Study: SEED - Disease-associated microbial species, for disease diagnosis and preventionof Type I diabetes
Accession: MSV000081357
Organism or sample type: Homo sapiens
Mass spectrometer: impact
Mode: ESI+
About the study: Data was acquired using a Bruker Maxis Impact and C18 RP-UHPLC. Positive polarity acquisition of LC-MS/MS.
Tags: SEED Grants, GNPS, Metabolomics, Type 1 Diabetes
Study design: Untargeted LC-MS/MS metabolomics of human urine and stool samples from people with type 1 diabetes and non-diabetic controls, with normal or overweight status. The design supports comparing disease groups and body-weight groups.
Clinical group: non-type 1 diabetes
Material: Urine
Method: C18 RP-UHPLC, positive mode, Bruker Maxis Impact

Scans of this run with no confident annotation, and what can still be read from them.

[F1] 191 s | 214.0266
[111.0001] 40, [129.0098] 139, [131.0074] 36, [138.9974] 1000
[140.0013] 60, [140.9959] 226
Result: The ion is C9H9ClNO3+. Much of the strong signal is not assigned to this ion.

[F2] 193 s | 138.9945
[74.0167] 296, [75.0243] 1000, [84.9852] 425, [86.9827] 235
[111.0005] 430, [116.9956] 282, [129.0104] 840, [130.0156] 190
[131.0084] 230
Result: Losses from the precursor: CO to 111.0005. Tentative composition C7H4ClO+. The call may need more than this one scan.

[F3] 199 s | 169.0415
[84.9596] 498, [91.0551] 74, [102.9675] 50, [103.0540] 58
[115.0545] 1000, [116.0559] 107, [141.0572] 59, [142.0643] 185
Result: Fragments with one fitting formula: 103.0540 C8H7+. No formula scored well. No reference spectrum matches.

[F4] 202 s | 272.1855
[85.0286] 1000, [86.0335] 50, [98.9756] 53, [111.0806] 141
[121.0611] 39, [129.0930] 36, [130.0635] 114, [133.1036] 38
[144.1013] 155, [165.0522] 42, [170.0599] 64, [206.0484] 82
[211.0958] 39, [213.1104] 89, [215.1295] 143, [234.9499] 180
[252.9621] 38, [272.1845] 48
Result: C14H26NO4+; most likely C14H25NO4 as [M+H]+. No structure assigned.

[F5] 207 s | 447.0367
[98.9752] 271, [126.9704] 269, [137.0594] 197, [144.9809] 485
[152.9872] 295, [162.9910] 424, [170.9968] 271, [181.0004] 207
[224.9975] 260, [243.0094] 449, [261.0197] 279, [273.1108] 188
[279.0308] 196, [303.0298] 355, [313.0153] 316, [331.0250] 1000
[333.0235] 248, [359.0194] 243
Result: No formula scored well. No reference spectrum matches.

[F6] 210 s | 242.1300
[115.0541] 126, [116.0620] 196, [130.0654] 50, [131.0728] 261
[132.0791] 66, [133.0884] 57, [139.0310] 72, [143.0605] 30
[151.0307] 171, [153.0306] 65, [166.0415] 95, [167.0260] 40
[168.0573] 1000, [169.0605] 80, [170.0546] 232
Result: Peaks explained: 168.0573 C9H11ClN+, 139.0310 C8H8Cl+, 115.0541 C9H7+. [M+H]+ of C13H20ClNO; best candidate, uncertain: threo-Dihydrobupropion, CC(NC(C)(C)C)C(O)c1cccc(Cl)c1.
Possible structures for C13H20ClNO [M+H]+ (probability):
- threo-Dihydrobupropion, CC(NC(C)(C)C)C(O)c1cccc(Cl)c1 (0.69)
- other (0.31)

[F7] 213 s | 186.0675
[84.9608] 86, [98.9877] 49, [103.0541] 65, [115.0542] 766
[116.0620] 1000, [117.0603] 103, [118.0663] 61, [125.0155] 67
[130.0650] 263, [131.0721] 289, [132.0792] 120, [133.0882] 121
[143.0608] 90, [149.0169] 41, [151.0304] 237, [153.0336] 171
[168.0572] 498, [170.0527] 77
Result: Losses from the precursor: H2O to 168.0572, H2O + NH3 to 151.0304. Tentative composition C9H13ClNO+. May be an in-source fragment.

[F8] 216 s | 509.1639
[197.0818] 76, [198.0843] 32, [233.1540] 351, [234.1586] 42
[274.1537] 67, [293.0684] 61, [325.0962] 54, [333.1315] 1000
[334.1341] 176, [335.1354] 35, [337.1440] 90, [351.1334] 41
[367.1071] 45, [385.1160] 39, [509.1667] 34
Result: Losses from the precursor: C6H8O6 to 333.1315. Peaks explained: 337.1440 C21H21O4+, 333.1315 C16H22NaO6+, 233.1540 C15H21O2+. Tentative composition C22H30NaO12+.

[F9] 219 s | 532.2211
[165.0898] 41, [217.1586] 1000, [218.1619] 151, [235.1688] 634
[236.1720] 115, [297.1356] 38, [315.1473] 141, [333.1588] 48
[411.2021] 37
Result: Tentative composition C24H38NO10S+.

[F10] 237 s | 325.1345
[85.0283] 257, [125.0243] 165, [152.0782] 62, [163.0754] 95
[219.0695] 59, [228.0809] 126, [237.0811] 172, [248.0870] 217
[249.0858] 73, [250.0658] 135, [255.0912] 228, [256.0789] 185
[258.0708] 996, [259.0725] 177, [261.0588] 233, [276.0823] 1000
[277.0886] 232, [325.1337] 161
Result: Fragments: 276.0823 C18H11FNO+, 258.0708 C18H9FN+, 255.0912 C18H11N2+, 250.0658 C16H9FNO+, 248.0870 C17H11FN+, 85.0283 C4H5O2+. [M+H]+ of C19H17FN2O2; best candidate, uncertain: CNCCCC1(c2ccc(F)cc2)OC(=O)c2cc(C#N)ccc21.
Possible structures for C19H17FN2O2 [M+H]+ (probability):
- CNCCCC1(c2ccc(F)cc2)OC(=O)c2cc(C#N)ccc21 (0.53)
- other (0.47)

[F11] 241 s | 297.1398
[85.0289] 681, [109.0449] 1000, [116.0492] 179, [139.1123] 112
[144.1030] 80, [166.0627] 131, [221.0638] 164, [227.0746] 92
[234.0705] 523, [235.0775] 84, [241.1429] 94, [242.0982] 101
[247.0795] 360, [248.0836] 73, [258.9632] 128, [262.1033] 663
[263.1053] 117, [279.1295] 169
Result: Losses from the precursor: H2O to 279.1295, H2O + NH3 to 262.1033. [M+H]+ of C18H17FN2O; best candidate, uncertain: Didesmethyl-citalopram, N#Cc1ccc2c(c1)COC2(CCCN)c1ccc(F)cc1.
Possible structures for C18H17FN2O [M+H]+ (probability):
- Didesmethyl-citalopram, N#Cc1ccc2c(c1)COC2(CCCN)c1ccc(F)cc1 (0.67)
- [C-]#[N+]c1ccc2c(c1)COC2(CCCN)c1ccc(F)cc1 (0.12)
- other (0.21)

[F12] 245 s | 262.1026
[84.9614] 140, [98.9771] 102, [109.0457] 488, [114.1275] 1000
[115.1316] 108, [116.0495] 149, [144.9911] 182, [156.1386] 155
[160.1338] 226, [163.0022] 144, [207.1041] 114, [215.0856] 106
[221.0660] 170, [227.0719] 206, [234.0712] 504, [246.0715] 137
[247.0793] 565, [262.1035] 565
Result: Losses from the precursor: C2H4 to 234.0712. Fragments with one fitting formula: 116.0495 C8H6N+. No formula scored well. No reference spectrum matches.

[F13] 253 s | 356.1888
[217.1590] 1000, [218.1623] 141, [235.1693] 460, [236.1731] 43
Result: Peaks explained: 235.1693 C15H23O2+, 217.1590 C15H21O+. Tentative composition C18H30NO4S+.

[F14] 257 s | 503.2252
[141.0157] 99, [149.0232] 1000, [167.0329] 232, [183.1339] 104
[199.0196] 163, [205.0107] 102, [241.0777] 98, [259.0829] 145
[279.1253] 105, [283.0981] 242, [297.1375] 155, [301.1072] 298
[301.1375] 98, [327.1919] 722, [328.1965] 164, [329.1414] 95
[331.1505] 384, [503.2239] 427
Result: The ion is C25H36NaO9+. This ion alone may not settle the call.

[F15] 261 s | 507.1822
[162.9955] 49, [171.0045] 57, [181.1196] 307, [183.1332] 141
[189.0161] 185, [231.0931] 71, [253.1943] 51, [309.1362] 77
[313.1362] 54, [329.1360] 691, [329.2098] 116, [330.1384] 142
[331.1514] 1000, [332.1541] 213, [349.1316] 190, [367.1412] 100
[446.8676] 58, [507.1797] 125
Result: Losses from the precursor: C6H8O6 to 331.1514. C23H32NaO11+; most likely C23H32O11 as [M+Na]+. No structure assigned.
